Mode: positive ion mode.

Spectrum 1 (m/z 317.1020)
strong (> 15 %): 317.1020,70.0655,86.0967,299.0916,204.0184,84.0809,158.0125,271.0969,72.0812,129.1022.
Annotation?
Losses from the precursor: H2O to 299.0916, CH2O2 to 271.0969. Small ions: 86.0967 C5H12N+, 84.0809 C5H10N+, 72.0812 C4H10N+, 70.0655 C4H8N+. No formula scored well. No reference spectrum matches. RT 1.0 min.

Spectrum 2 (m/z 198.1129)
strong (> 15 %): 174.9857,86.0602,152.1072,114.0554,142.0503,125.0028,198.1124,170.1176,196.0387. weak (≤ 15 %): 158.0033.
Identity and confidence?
Ion formula probably C10H16NO3+. Confidence 0.65. RT 1.1 min.
Fragment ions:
- 86.0602 C4H8NO+ loss of C6H8O2
- 114.0554 C5H8NO2+ loss of C5H8O
- 142.0503 C6H8NO3+ loss of C4H8
- 152.1072 C9H14NO+ loss of CH2O2
- 170.1176 C9H16NO2+ loss of CO
- 198.1124 C10H16NO3+ (precursor)

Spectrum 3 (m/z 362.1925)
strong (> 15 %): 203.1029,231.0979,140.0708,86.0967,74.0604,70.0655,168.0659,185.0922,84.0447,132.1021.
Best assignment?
Tentatively Thr-Glu-Ile, CCC(C)C(NC(=O)C(CCC(=O)O)NC(=O)C(N)C(C)O)C(=O)O or a related isomer (C15H27N3O7, [M+H]+). Class: Polypeptides. Confidence 0.51. RT 1.1 min.
Fragment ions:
- 70.0655 C4H8N+
- 74.0604 C3H8NO+
- 84.0447 C4H6NO+
- 86.0967 C5H12N+
- 132.1021 C6H14NO2+
- 140.0708 C7H10NO2+
- 168.0659 C8H10NO3+ loss of C7H18N2O4
- 185.0922 C8H13N2O3+ loss of C7H15NO4
- 203.1029 C8H15N2O4+ loss of C7H13NO3
- 231.0979 C9H15N2O5+ loss of C6H13NO2
Possible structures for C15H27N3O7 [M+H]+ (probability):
- Thr-Glu-Leu, CC(C)CC(NC(=O)C(CCC(=O)O)NC(=O)C(N)C(C)O)C(=O)O: 0.25
- Thr-Glu-Ile, CCC(C)C(NC(=O)C(CCC(=O)O)NC(=O)C(N)C(C)O)C(=O)O: 0.09
- none of these: 0.66

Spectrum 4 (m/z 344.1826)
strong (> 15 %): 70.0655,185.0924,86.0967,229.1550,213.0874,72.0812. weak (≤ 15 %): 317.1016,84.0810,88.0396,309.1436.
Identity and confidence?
Tentatively Asp-Pro-Ile, CCC(C)C(NC(=O)C1CCCN1C(=O)C(N)CC(=O)O)C(=O)O or a related isomer (C15H25N3O6, [M+H]+). Confidence 0.52. RT 1.1 min.
Fragment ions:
- 70.0655 C4H8N+
- 72.0812 C4H10N+
- 84.0810 C5H10N+
- 86.0967 C5H12N+
- 88.0396 C3H6NO2+
- 185.0924 C8H13N2O3+ loss of C7H13NO3
- 213.0874 C9H13N2O4+ loss of C6H13NO2
- 229.1550 C11H21N2O3+ loss of C4H5NO3
- 309.1436 C15H21N2O5+ loss of H2O + NH3
Possible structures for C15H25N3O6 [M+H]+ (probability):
- Asp-Pro-Ile, CCC(C)C(NC(=O)C1CCCN1C(=O)C(N)CC(=O)O)C(=O)O: 0.24
- Asp-Pro-Leu, CC(C)CC(NC(=O)C1CCCN1C(=O)C(N)CC(=O)O)C(=O)O: 0.16
- none of these: 0.60

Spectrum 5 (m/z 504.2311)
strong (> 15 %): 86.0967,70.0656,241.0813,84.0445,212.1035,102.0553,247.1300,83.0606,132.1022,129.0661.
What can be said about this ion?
Ion formula probably C20H34N5O10+. This scan alone may not settle the call. Confidence 0.71. RT 1.1 min.
Fragment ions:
- 70.0656 C4H8N+
- 83.0606 C4H7N2+
- 84.0445 C4H6NO+
- 86.0967 C5H12N+
- 102.0553 C4H8NO2+
- 129.0661 C5H9N2O2+
- 132.1022 C6H14NO2+
- 212.1035 C9H14N3O3+
- 241.0813 C10H13N2O5+
- 247.1300 C10H19N2O5+

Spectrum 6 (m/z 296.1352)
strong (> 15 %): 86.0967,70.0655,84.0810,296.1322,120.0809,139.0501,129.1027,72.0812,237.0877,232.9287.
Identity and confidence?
Formula candidates: C12H18N5O4+ (score 0.70, explains 88%). The first would be C12H17N5O4 as [M+H]+. Assuming C12H18N5O4+: fragments: 237.0877 C11H13N2O4+, 139.0501 C6H7N2O2+, 129.1027 C6H13N2O+, 120.0809 C8H10N+, 86.0967 C5H12N+, 84.0810 C5H10N+, 72.0812 C4H10N+, 70.0655 C4H8N+. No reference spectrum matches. RT 1.1 min.

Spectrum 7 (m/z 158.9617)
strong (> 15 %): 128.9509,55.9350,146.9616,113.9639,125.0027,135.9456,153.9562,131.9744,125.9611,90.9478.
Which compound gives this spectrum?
Likely inorganic or metal-containing ion. Confidence 0.80. RT 1.1 min.

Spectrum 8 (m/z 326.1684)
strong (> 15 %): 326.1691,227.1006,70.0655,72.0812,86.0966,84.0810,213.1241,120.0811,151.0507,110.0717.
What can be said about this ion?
Likely formula C13H25N3O5 ([M+Na]+, ion C13H25N3NaO5+). Confidence 0.89. RT 1.1 min.
Fragment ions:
- 70.0655 C4H8N+
- 72.0812 C4H10N+
- 84.0810 C5H10N+
- 86.0966 C5H12N+
- 110.0717 C5H8N3+
- 120.0811 C8H10N+
- 151.0507 C7H7N2O2+ loss of C6H18NNaO3
- 213.1241 C10H17N2O3+ loss of C3H8NNaO2
- 227.1006 C8H16N2NaO4+ loss of C5H9NO
- 326.1691 C13H25N3NaO5+ (precursor)
Possible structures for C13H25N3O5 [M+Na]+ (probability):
- Ser-Val-Val, CC(C)C(NC(=O)C(NC(=O)C(N)CO)C(C)C)C(=O)O: 0.31
- Val-Ser-Val, CC(C)C(N)C(=O)NC(CO)C(=O)NC(C(=O)O)C(C)C: 0.04
- none of these: 0.65

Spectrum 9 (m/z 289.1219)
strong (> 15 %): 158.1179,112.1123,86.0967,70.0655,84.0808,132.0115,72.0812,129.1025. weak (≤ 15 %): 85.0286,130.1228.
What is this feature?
Small ions: 158.1179 C8H16NO2+, 130.1228 C7H16NO+, 129.1025 C6H13N2O+, 112.1123 C7H14N+, 86.0967 C5H12N+, 85.0286 C4H5O2+, 84.0808 C5H10N+, 72.0812 C4H10N+, 70.0655 C4H8N+. Formula candidates: C12H21N2O4S+ (score 0.45, explains 76%). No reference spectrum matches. RT 1.1 min.

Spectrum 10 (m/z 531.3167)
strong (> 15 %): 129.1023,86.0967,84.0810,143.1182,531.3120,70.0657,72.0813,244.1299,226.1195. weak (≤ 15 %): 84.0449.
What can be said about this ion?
Ion formula probably C23H43N6O8+. Class: Carboxylic acids and derivatives. Confidence 0.82. RT 1.2 min.
Fragment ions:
- 70.0657 C4H8N+
- 72.0813 C4H10N+
- 84.0449 C4H6NO+
- 84.0810 C5H10N+
- 86.0967 C5H12N+
- 129.1023 C6H13N2O+
- 143.1182 C7H15N2O+
- 226.1195 C10H16N3O3+
- 244.1299 C10H18N3O4+
- 531.3120 C23H43N6O8+ (precursor)

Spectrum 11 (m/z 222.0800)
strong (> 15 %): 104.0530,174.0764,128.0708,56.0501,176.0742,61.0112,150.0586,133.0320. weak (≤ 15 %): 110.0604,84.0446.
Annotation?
Likely N-lactoyl-Methionine, CSCCC(NC(=O)C(C)O)C(=O)O (C8H15NO4S, [M+H]+). Class: Carboxylic acids and derivatives. Confidence 0.76. RT 1.2 min.
Fragment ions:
- 56.0501 C3H6N+ loss of C5H10O4S
- 61.0112 C2H5S+ loss of C6H11NO4
- 84.0446 C4H6NO+ loss of C4H10O3S
- 104.0530 C4H10NS+ loss of C4H6O4
- 110.0604 C6H8NO+ loss of C2H8O3S
- 128.0708 C6H10NO2+ loss of C2H6O2S
- 133.0320 C5H9O2S+ from *C(CCSC)C(=O)O
- 150.0586 C5H12NO2S+ from *NC(CCSC)C(=O)O
- 174.0764 C7H12NO4+ loss of CH4S
- 176.0742 C7H14NO2S+ loss of CH2O2
Possible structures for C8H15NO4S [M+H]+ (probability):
- N-lactoyl-Methionine, CSCCC(NC(=O)C(C)O)C(=O)O: 0.76
- none of these: 0.24

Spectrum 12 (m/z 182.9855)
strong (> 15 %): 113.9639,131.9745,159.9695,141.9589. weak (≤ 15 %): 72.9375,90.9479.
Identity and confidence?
Likely inorganic or metal-containing ion. Confidence 0.80. RT 1.2 min.

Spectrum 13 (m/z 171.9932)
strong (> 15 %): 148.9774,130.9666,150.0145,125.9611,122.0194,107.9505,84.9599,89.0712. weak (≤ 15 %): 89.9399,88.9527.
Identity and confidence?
Likely inorganic or metal-containing ion. Confidence 0.80. RT 1.2 min.

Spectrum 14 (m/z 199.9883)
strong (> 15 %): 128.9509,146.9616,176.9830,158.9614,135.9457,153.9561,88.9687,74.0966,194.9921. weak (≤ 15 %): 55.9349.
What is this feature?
Likely inorganic or metal-containing ion. Confidence 0.80. RT 1.2 min.

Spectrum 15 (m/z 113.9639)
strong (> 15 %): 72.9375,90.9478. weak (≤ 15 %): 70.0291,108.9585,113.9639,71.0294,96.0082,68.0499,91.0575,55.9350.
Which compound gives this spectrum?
Likely iron adduct ion: FeC2H4NO+. Confidence 0.97. RT 1.2 min.

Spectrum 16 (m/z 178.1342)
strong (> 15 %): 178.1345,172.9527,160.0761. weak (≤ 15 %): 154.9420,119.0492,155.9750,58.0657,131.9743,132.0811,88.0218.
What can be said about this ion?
Ion formula probably C10H16N3+. Possibly formed in the source. RT 1.2 min.

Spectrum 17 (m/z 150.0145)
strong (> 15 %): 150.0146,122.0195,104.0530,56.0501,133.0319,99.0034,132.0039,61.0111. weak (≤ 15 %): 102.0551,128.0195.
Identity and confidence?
Losses from the precursor: H2O to 132.0039, CO to 122.0195. No formula scored well. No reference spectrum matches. RT 1.3 min.

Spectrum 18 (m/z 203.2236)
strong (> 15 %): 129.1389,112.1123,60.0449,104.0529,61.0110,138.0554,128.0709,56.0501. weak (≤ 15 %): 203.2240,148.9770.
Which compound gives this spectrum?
[M+H]+ of C10H26N4; best candidate, uncertain: Spermine, NCCCNCCCCNCCCN. Some main peaks are unassigned, so the spectrum may be mixed. RT 1.3 min.

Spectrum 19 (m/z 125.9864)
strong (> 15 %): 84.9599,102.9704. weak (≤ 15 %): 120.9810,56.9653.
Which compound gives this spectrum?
Likely calcium adduct ion: CaC3H4NO2+. Confidence 0.65. RT 1.3 min.

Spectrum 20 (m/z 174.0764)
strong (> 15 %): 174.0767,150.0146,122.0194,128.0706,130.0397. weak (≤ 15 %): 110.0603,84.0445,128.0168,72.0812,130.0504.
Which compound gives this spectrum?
The ion is C7H12NO4+. Possibly formed in the source. RT 1.3 min.

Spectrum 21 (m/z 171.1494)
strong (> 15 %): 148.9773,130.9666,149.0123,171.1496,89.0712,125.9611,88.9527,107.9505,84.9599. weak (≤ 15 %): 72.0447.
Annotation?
Ion formula probably C9H19N2O+. Some main peaks are unassigned, so the spectrum may be mixed. RT 1.3 min.

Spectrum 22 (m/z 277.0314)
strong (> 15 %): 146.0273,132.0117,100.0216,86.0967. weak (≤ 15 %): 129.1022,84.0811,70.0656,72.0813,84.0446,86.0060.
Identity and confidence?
Likely formula C9H12N2O4S2 ([M+H]+, ion C9H13N2O4S2+). Class: Carboxylic acids and derivatives. Confidence 0.79. RT 1.3 min.
Fragment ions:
- 70.0656 C4H8N+
- 72.0813 C4H10N+
- 84.0446 C4H6NO+ loss of C5H7NO3S2
- 84.0811 C5H10N+ loss of C4H3NO4S2
- 86.0060 C3H4NS+ loss of C6H9NO4S
- 100.0216 C4H6NS+ loss of C5H7NO4S
- 129.1022 C6H13N2O+ loss of C3O3S2
- 132.0117 C4H6NO2S+ loss of C5H7NO2S
- 146.0273 C5H8NO2S+ loss of C4H5NO2S
Possible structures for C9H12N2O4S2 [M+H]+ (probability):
- O=C(O)C1CSC(CC2NC(C(=O)O)CS2)=N1 (in silico): 0.07
- O=C(O)C1CSC(N2CCC(=S)C2C(=O)O)N1: 0.03
- none of these: 0.90

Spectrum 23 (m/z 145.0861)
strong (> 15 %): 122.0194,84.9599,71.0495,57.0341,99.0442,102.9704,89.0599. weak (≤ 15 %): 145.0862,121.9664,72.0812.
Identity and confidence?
Ion formula probably C7H13O3+. Some main peaks are unassigned, so the spectrum may be mixed. RT 1.3 min.

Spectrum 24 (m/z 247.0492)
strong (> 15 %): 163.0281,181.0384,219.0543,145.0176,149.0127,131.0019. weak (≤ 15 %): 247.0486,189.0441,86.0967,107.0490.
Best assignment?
Likely metal adduct ion. Confidence 0.93. RT 1.3 min.

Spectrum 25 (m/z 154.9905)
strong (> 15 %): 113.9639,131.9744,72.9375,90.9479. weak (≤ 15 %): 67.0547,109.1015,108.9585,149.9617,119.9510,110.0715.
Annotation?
Likely inorganic or metal-containing ion. Confidence 0.80. RT 1.3 min.

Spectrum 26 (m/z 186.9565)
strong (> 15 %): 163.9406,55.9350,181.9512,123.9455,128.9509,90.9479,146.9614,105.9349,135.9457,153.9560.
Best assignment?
Likely inorganic or metal-containing ion. Confidence 0.80. RT 1.3 min.

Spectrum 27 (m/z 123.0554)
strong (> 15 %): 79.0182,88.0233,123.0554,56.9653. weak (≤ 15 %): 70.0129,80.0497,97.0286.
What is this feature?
Likely formula C6H6N2O ([M+H]+, ion C6H7N2O+). RT 1.4 min.

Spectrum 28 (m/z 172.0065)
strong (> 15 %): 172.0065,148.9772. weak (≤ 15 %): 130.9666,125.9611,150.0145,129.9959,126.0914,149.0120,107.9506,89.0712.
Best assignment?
Likely inorganic or metal-containing ion. This scan alone may not settle the call. Confidence 0.78. RT 1.4 min.

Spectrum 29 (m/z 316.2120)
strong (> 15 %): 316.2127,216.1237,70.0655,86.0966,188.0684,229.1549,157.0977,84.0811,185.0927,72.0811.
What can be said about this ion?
Likely formula C16H29NO5 ([M+H]+, ion C16H30NO5+). Confidence 0.73. RT 1.4 min.
Fragment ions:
- 70.0655 C4H8N+
- 72.0811 C4H10N+
- 84.0811 C5H10N+
- 86.0966 C5H12N+
- 216.1237 C10H18NO4+ loss of C6H12O
- 316.2127 C16H30NO5+ (precursor)
Possible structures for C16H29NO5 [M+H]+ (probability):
- COC(=O)CCC(=O)OCCN1C(C)(C)CC(O)CC1(C)C: 0.38
- C=C(CC(=O)OC)OOCCN1C(C)(C)CC(O)CC1(C)C: 0.13
- CC1(C)CC(O)CC(C)(C)N1CCOC(=O)CCCC(=O)O (in silico): 0.04
- none of these: 0.45

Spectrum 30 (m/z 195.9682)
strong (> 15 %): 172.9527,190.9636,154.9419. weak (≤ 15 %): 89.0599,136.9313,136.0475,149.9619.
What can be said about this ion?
Likely inorganic or metal-containing ion. Confidence 0.80. RT 1.4 min.
